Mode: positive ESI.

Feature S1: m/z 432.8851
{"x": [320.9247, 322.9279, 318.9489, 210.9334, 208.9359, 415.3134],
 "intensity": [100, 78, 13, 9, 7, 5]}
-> Likely inorganic or metal-containing ion. This scan alone may not settle the call. RT 346 s.

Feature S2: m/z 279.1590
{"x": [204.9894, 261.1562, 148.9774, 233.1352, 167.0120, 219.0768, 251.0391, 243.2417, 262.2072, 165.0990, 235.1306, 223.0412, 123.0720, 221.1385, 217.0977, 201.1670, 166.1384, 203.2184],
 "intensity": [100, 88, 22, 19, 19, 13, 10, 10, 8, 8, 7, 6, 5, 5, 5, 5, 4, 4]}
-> Composition C16H23O4+; not identified further. This scan alone may not settle the call. Much of the strong signal is not assigned to this ion. RT 352 s.

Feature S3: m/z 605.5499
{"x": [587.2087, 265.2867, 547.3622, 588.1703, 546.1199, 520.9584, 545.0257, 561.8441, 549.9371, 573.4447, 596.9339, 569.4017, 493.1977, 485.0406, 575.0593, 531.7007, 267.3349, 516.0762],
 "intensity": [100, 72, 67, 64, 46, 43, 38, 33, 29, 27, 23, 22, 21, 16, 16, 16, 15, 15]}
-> Composition C39H73O4+; not identified further. This scan alone may not settle the call. RT 401 s.

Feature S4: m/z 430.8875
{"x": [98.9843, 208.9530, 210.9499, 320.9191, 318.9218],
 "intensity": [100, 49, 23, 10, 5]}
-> Likely inorganic or metal-containing ion. RT 394 s.

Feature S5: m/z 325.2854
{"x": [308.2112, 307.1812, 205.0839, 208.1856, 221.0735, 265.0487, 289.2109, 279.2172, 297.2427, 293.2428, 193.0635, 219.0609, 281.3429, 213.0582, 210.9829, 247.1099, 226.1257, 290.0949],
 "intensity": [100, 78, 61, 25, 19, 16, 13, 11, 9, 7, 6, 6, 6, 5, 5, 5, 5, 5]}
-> Composition C19H37N2O2+; not identified further. This scan alone may not settle the call. Much of the strong signal is not assigned to this ion. RT 443 s.

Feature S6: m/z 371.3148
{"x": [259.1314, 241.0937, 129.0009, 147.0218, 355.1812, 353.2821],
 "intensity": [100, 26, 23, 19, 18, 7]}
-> Composition C22H43O4+; not identified further. This scan alone may not settle the call. Much of the strong signal is not assigned to this ion. RT 398 s.

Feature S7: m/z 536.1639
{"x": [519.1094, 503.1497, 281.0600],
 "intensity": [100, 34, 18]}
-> Likely siloxane background ion. This scan alone may not settle the call. RT 367 s.

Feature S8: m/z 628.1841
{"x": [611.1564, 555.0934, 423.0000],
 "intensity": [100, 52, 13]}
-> Tentative formulas, best first: C22H34N3O18+ 0.68; C34H30NO11+ 0.10. If C22H34N3O18+: assigned ions: 611.1564 C22H31N2O18+, 555.0934 C18H23N2O18+, 423.0000 C8H11N2O18+. Precursor loses NH3 to 611.1564. RT 432 s.

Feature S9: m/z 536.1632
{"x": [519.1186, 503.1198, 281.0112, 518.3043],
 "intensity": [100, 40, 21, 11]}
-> Likely siloxane background ion. This scan alone may not settle the call. RT 428 s.

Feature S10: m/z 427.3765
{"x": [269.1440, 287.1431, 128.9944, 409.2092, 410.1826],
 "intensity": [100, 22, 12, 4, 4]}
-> Composition C26H51O4+; not identified further. This scan alone may not settle the call. Much of the strong signal is not assigned to this ion. RT 405 s.

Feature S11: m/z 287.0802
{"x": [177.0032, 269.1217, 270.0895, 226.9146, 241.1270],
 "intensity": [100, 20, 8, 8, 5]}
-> Ion formula probably C9H21O6P2+. This scan alone may not settle the call. Much of the strong signal is not assigned to this ion. RT 416 s.

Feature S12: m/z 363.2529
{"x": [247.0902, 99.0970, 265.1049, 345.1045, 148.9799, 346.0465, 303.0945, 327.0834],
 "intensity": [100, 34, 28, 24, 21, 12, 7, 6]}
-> Composition C22H35O4+; not identified further. This scan alone may not settle the call. Much of the strong signal is not assigned to this ion. RT 347 s.

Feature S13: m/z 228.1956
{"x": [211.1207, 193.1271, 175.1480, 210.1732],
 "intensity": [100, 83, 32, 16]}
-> Composition C13H26NO2+; not identified further. This scan alone may not settle the call. Much of the strong signal is not assigned to this ion. RT 361 s.

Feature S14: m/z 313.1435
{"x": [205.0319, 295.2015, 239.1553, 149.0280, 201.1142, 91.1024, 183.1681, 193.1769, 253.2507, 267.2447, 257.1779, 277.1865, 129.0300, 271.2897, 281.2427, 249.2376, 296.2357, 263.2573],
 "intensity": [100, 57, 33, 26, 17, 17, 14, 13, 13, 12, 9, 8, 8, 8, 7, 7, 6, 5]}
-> Composition C19H21O4+; not identified further. This scan alone may not settle the call. Much of the strong signal is not assigned to this ion. RT 451 s.

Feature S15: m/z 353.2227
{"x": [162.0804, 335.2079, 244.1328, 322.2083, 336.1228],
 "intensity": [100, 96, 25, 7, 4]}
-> Ion formula probably C22H29N2O2+. RT 436 s.

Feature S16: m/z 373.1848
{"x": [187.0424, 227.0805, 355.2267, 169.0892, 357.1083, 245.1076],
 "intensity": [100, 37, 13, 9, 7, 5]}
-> Composition C18H29O8+; not identified further. This scan alone may not settle the call. Much of the strong signal is not assigned to this ion. RT 380 s.

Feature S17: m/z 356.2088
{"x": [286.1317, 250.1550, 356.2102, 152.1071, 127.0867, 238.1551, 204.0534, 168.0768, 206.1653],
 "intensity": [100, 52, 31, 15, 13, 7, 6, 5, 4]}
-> Small ions: 168.0768 C7H10N3O2+, 152.1071 C9H14NO+, 127.0867 C6H11N2O+. RT 369 s.

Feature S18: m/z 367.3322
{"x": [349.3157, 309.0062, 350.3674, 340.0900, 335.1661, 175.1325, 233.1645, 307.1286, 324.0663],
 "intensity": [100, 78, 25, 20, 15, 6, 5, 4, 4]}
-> Composition C22H43N2O2+; not identified further. This scan alone may not settle the call. Much of the strong signal is not assigned to this ion. RT 452 s.

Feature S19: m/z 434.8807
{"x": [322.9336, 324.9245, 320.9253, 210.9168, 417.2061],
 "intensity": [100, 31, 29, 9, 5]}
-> Likely inorganic or metal-containing ion. This scan alone may not settle the call. RT 373 s.

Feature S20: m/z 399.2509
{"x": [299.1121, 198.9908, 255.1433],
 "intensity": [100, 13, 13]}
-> Composition C18H40O7P+; not identified further. This scan alone may not settle the call. Much of the strong signal is not assigned to this ion. RT 450 s.

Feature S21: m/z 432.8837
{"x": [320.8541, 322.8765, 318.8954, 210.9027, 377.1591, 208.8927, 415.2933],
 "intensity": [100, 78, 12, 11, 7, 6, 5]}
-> Likely inorganic or metal-containing ion. RT 404 s.

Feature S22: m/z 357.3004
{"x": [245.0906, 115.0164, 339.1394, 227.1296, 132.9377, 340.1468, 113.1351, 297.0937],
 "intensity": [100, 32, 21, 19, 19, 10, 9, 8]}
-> Composition C21H41O4+; not identified further. This scan alone may not settle the call. Much of the strong signal is not assigned to this ion. RT 432 s.

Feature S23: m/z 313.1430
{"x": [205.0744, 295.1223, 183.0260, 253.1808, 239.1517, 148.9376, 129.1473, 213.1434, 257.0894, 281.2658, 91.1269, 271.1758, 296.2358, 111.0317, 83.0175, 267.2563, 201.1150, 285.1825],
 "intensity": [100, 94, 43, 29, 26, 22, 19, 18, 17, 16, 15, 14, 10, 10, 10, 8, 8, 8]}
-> Composition C19H21O4+; not identified further. This scan alone may not settle the call. Much of the strong signal is not assigned to this ion. RT 390 s.

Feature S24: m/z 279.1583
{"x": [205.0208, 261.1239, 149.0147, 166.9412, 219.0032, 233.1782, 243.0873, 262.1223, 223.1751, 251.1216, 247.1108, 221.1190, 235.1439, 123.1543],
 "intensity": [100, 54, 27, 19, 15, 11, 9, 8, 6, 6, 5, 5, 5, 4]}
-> Ion formula probably C16H23O4+. This scan alone may not settle the call. Much of the strong signal is not assigned to this ion. RT 414 s.

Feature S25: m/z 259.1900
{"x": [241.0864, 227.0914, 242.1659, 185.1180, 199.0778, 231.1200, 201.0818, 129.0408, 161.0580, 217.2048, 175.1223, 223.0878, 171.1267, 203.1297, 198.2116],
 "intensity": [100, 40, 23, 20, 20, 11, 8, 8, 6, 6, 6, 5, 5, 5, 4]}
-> Ion formula probably C14H27O4+. This scan alone may not settle the call. Much of the strong signal is not assigned to this ion. RT 399 s.

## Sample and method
Species: Homo sapiens
Mass spectrometer: LTQ Orbitrap Velos
Time: 0 h
Method: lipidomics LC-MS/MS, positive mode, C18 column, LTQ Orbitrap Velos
Strain: Calu-3
Treatment: pandemic H1N1 influenza virus (Cal04)
Material: cultured lung cells, lipid extract
Extract: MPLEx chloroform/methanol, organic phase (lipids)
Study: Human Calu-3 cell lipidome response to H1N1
